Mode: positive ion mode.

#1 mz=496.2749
183.137 100 [C11H19O2+], 266.105 87 [C16H14N2O2+•], 351.198 67, 120.066 19 [C4H10NO3+], 352.198 18 [C16H26N5O4+], 183.064 18 [C7H9N3O3+•], 155.067 15 [C3H11N2O5+], 211.133 15 [C12H19O3+], 86.078 15, 238.109 14 [C13H12N5+]
Call: Ion formula probably C23H38N5O7+. A better scan would help confirm this. RT 165 s.

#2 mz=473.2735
229.145 100, 217.121 35, 86.078 19, 230.147 16, 245.118 12 [C15H17O3+], 120.068 9, 263.132 8, 218.123 6, 121.068 6, 201.112 5 [C10H17O4+]
Call: Ion formula probably C25H37N4O5+. A better scan would help confirm this. RT 171 s.
Possible structures for C25H36N4O5 [M+H]+ (probability): CCC(C)C(NC(=O)C1CCCN1C(=O)C(Cc1ccccc1)NC(=O)C1CCCN1)C(=O)O (in silico): 10%; other: 90%

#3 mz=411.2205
169.122 100 [C10H17O2+], 155.069 68 [C6H9N3O2+•], 215.127 67, 197.119 52 [C9H14FN4+], 367.230 45 [C22H28FN4+ loss of CO2], 84.025 38, 368.232 34, 102.037 33, 167.067 30, 195.061 25 [C14H8F+]
Call: Ion C23H28FN4O2+, likely [M+H]+ of C23H27FN4O2; structure open. A better scan would help confirm this. RT 178 s.
Possible structures for C23H27FN4O2 [M+H]+ (probability): Famitinib, CCN(CC)CCN1CCc2[nH]c(C=C3C(=O)Nc4ccc(F)cc43)c(C)c2C1=O: 37%; other: 63%

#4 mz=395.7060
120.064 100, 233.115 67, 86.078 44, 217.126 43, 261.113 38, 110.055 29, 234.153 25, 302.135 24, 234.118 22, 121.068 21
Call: Unknown. RT 179 s.

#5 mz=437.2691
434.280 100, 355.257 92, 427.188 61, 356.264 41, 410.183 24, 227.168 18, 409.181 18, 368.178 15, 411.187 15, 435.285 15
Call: Not annotated. RT 283 s.

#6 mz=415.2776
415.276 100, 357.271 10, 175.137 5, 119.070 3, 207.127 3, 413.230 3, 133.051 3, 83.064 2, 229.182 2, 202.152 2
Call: Small ions: 119.070 C5H11O3+. RT 344 s.

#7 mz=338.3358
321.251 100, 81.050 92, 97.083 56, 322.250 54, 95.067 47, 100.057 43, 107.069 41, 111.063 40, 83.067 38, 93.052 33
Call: Unknown. RT 350 s.

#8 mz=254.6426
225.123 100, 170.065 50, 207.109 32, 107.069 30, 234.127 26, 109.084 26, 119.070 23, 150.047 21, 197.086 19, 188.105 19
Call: Not annotated. RT 351 s.

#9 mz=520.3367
449.252 100, 431.244 52 [C21H38NO6P+•], 184.062 51, 450.256 41, 467.265 39, 395.217 30 [C18H36O7P+], 432.253 28 [C21H39NO6P+ loss of C5H12O], 104.091 22, 413.230 21, 468.272 16
Call: Tentatively the lipid LPC 18:2 (C26H50NO7P, [M+H]+). A better scan would help confirm this. RT 355 s.

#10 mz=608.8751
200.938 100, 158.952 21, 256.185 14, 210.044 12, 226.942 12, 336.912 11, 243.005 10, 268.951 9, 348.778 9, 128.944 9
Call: Reads as inorganic or metal-containing ion. A better scan would help confirm this. RT 379 s.

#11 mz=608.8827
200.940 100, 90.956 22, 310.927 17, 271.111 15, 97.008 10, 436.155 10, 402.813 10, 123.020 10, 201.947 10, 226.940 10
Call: Reads as inorganic or metal-containing ion. A better scan would help confirm this. RT 383 s.

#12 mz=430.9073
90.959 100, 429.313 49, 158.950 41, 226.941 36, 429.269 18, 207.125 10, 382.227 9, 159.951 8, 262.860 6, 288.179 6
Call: Reads as inorganic or metal-containing ion. A better scan would help confirm this. RT 399 s.

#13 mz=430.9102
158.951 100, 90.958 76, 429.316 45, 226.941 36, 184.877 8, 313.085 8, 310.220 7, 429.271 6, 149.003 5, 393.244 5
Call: Reads as inorganic or metal-containing ion. RT 403 s.

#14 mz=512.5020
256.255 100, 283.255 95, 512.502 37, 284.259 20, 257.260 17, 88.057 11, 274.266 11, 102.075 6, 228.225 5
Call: The ion is C32H66NO3+. A better scan would help confirm this. Much of the strong signal is not assigned to this ion. RT 404 s.

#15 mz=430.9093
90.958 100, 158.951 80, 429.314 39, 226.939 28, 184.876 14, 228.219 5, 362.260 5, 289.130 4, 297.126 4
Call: Reads as inorganic or metal-containing ion. RT 405 s.

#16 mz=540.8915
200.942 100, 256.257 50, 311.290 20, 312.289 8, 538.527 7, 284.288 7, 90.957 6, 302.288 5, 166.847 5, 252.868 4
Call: Reads as inorganic or metal-containing ion. A better scan would help confirm this. RT 405 s.

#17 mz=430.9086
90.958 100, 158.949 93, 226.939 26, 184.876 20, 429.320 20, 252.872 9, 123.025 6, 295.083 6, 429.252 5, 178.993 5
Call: Reads as inorganic or metal-containing ion. RT 408 s.

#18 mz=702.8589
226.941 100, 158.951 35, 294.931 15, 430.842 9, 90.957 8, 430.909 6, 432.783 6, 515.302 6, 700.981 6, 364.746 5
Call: Reads as salt cluster ion (C7H14O21P2Na9+). A better scan would help confirm this. RT 409 s.

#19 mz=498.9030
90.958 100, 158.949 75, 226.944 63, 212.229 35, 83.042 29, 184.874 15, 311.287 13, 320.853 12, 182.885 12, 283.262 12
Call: Reads as inorganic or metal-containing ion. RT 410 s.

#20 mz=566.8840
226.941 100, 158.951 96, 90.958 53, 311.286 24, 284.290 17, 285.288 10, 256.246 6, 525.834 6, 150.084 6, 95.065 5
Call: Reads as inorganic or metal-containing ion. RT 412 s.

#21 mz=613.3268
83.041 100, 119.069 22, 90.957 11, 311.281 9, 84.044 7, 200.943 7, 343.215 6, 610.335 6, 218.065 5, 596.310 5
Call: Ion formula probably C34H37N12+. A better scan would help confirm this. Much of the strong signal is not assigned to this ion. RT 415 s.

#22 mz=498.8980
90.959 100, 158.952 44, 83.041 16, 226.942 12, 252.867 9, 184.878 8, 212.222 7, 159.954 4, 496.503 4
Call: Reads as inorganic or metal-containing ion. RT 416 s.

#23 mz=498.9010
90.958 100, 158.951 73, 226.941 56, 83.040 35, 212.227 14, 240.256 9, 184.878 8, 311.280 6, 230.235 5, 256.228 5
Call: Reads as inorganic or metal-containing ion. RT 418 s.

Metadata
Instrument: maXis
Study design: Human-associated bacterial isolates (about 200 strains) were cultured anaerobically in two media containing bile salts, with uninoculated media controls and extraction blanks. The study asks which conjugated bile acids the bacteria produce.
This injection: medium: reinforced clostridial medium with bile salts; time: 72 h anaerobic incubation; method: polar C18 reverse phase, positive ESI, maXis Q-ToF; extract: methanol; run type: medium control; strain: Lactobacillus gasseri EX336960VC01
Title: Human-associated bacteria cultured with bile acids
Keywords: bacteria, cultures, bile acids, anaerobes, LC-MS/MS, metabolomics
